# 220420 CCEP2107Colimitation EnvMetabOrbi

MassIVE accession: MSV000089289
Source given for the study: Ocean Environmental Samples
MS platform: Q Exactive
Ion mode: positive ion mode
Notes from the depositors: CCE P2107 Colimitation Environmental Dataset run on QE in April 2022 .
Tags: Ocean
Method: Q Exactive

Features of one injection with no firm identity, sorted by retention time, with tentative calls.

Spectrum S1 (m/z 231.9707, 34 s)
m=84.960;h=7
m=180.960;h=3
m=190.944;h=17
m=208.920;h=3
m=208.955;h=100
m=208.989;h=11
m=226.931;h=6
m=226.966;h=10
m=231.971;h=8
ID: Reads as inorganic or metal-containing ion. (p = 0.80)

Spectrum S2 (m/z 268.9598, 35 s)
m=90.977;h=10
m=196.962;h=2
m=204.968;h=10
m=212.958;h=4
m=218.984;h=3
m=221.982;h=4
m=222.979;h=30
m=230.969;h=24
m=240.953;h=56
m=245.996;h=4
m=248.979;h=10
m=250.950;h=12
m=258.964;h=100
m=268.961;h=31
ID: Reads as inorganic or metal-containing ion. (p = 0.80)

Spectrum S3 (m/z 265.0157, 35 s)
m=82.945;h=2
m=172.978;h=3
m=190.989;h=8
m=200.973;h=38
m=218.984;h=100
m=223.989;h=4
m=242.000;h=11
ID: Reads as metal adduct ion. (p = 0.66)
